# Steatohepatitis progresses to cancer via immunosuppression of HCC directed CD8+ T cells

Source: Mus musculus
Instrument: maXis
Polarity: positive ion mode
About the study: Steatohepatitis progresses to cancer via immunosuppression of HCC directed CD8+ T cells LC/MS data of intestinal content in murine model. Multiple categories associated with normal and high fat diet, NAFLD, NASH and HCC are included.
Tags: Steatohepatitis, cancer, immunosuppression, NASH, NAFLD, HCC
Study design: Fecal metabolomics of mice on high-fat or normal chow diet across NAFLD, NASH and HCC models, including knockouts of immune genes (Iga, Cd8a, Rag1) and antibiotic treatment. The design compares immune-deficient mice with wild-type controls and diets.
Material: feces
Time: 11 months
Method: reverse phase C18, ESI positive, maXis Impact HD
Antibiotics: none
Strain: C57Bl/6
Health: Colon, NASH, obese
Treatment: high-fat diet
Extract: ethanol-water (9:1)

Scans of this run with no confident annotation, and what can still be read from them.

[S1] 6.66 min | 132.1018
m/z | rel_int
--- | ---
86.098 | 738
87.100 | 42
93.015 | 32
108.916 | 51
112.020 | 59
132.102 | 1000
Ion formula C6H14NO2+; adduct and structure open.

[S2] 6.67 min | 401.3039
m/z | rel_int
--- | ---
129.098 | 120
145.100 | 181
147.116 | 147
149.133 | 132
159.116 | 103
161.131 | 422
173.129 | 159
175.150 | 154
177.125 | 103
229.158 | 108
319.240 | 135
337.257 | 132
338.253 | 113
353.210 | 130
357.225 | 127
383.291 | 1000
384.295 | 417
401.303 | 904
Ion formula C26H41O3+; adduct and structure open.

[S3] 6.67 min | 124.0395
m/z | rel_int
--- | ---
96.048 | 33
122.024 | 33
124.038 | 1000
Tentative composition C6H6NO2+. A better scan would help confirm this.

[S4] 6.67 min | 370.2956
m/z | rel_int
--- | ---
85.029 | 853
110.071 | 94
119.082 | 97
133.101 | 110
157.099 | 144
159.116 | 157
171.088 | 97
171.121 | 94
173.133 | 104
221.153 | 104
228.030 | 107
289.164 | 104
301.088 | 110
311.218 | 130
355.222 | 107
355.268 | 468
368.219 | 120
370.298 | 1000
Small ions: 133.101 C10H13+, 119.082 C4H11N2O2+, 110.071 C5H8N3+.

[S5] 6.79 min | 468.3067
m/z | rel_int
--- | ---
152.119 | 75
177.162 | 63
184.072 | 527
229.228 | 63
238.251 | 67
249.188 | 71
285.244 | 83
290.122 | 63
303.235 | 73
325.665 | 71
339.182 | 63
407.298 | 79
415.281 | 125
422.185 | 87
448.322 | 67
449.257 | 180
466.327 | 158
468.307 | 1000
Tentative composition C22H47NO7P+.

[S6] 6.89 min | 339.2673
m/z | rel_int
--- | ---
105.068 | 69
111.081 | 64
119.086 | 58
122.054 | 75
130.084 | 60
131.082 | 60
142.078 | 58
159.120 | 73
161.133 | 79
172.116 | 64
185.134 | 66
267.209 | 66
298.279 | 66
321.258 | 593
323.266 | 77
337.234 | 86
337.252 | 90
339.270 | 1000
Precursor loses H2O to 321.258. Small ions: 119.086 C9H11+.

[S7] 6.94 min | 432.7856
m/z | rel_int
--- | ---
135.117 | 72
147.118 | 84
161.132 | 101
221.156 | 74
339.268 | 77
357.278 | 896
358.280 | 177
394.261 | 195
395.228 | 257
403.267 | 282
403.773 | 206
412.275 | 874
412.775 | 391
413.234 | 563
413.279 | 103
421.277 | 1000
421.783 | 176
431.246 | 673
Small ions: 161.132 C12H17+, 135.117 C10H15+.

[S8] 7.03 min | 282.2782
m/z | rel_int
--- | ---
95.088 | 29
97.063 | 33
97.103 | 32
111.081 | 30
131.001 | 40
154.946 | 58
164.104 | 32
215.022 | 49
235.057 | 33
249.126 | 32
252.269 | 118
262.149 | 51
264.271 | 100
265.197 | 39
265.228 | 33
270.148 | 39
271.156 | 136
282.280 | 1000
Tentative composition C18H36NO+.

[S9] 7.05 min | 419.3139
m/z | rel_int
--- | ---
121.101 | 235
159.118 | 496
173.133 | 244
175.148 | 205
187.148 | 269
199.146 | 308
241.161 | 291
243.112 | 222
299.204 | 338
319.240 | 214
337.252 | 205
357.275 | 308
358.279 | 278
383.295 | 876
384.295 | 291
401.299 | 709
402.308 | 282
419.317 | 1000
Tentative composition C26H43O4+.

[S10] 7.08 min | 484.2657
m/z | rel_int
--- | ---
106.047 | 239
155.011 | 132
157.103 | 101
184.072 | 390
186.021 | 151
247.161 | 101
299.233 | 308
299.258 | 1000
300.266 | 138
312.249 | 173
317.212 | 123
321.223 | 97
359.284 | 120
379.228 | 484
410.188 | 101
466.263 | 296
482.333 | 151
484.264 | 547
A weak lead: LPS 15:0, C21H42NO9P, [M+H]+.

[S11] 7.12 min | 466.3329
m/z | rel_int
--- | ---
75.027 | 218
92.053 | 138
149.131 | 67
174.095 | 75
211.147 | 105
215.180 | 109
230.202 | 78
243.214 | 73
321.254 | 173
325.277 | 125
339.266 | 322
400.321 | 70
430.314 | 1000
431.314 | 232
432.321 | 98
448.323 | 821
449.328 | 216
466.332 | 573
[M+H]+ of C27H47NO3S; a weak lead is CSCCNC(=O)CCC(C)C1CCC2C3CCC4CC(O)CCC4(C)C3CC(O)C12C or something close to it.

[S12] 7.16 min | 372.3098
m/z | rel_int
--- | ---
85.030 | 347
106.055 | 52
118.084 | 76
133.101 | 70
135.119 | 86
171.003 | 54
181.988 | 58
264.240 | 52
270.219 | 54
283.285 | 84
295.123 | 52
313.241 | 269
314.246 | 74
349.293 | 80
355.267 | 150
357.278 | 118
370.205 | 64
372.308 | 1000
Small ions: 133.101 C10H13+.

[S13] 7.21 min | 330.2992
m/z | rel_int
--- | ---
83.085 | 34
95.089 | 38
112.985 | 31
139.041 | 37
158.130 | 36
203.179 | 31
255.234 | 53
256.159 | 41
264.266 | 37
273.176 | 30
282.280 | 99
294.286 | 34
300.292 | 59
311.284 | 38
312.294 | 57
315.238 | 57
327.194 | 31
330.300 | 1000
Ion formula C19H40NO3+; adduct and structure open.

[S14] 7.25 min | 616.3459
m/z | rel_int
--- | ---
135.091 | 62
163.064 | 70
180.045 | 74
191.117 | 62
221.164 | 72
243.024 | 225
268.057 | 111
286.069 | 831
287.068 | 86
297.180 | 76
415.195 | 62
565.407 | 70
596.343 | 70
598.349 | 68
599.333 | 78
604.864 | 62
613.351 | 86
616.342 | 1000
Ion C27H55NO12P+, likely [M+H]+ of C27H54NO12P; structure open. A better scan would help confirm this.
Candidates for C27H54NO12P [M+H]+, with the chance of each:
  CCCCCCCCCCCCCCCC(=O)OCC(O)COP(=O)(O)OCCNCC1(O)OCC(O)C(O)C1O, p=0.28
  CCCCCCCCCCCCCCCC(=O)OC(CO)COP(=O)(O)OCCNCC1(O)OCC(O)C(O)C1O, p=0.09
  other, p=0.63
Annotated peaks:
  268.057 C8H15NO7P+
  286.069 C8H17NO8P+
  287.068 C12H16O6P+
  616.342 precursor

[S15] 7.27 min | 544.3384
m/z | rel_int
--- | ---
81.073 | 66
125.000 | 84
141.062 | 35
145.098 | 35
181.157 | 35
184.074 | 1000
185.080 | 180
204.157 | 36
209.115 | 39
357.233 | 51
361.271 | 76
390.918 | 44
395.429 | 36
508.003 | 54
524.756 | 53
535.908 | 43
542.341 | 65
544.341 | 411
A weak lead: LPC 20:4, C28H50NO7P, [M+H]+.
Annotated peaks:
  125.000 C2H6O4P+
  184.074 C5H15NO4P+
  544.341 precursor

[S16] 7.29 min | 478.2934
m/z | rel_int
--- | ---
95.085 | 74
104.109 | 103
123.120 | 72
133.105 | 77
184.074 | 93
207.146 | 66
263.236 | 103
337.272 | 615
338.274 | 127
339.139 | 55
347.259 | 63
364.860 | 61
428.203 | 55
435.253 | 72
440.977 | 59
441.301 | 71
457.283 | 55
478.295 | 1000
Ion formula C23H45NO7P+; adduct and structure open. A better scan would help confirm this.

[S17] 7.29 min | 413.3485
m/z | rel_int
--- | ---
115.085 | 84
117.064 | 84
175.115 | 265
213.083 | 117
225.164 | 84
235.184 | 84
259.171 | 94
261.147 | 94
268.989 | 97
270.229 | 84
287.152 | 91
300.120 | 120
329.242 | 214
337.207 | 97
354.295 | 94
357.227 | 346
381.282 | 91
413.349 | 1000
Tentative composition C22H45N4O3+. A better scan would help confirm this.

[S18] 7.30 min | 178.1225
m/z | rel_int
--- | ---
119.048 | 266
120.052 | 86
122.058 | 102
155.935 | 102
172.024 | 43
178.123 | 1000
Ion formula C11H16NO+; adduct and structure open. A better scan would help confirm this.

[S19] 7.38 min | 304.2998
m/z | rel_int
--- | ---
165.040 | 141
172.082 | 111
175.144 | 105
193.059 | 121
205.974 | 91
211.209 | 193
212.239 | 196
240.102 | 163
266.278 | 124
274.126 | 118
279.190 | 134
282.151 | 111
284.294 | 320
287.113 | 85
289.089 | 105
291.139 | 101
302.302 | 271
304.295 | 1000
Precursor loses HF to 284.294.

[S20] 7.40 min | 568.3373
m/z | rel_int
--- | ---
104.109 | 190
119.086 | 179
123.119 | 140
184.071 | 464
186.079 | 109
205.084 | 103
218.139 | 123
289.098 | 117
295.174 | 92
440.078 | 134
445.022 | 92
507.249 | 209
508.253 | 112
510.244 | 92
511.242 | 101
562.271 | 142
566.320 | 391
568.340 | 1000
Ion formula C30H51NO7P+; adduct and structure open. A better scan would help confirm this.

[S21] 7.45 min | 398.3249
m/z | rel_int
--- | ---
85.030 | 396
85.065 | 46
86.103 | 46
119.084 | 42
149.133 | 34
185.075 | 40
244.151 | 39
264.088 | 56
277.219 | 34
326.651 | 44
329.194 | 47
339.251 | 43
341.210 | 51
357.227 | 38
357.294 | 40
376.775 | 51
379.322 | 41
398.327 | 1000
Ion formula C23H44NO4+; adduct and structure open. A better scan would help confirm this.

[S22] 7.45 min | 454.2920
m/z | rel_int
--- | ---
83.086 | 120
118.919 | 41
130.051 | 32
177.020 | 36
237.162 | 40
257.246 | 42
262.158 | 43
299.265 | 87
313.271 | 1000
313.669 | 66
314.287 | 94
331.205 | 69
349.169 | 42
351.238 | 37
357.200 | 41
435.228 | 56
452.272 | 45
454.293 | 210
Ion formula C21H45NO7P+; adduct and structure open.

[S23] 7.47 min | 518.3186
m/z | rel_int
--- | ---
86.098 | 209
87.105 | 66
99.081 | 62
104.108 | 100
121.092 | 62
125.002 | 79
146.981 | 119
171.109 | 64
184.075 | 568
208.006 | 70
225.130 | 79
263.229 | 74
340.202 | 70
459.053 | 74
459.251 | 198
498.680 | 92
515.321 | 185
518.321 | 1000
Ion formula C24H50NNaO7P+; adduct and structure open. A better scan would help confirm this.

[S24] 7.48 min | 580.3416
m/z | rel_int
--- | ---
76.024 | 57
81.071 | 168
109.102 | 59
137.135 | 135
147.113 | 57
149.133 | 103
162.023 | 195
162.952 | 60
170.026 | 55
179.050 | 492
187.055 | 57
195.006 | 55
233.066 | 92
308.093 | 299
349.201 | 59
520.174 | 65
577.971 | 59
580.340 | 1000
Tentative composition C30H50N3O6S+. A better scan would help confirm this.
Candidates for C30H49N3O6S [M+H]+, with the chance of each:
  CC(C)=CCCC(C)=CCCC(C)=CCCC(C)=CCNC(CCC(=O)NC(CS)C(=O)NCC(=O)O)C(=O)O, p=0.25
  CC(C)=CCCC(C)=CCCC(C)=CCCC(C)=CCSCC(NC(=O)CCC(N)C(=O)O)C(=O)NCC(=O)O, p=0.15
  other, p=0.60
Annotated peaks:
  109.102 C8H13+
  147.113 C6H15N2O2+
  149.133 C11H17+
  162.023 C5H8NO3S+
  170.026 C7H8NO2S+
  179.050 C13H7O+
  349.201 C20H29O5+
  580.340 precursor

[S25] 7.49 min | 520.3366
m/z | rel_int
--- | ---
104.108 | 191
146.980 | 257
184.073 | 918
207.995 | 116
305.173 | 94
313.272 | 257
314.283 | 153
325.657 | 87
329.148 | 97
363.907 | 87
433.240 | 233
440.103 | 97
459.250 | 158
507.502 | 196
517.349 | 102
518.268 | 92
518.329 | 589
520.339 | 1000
Ion formula C26H51NO7P+; adduct and structure open. A better scan would help confirm this.
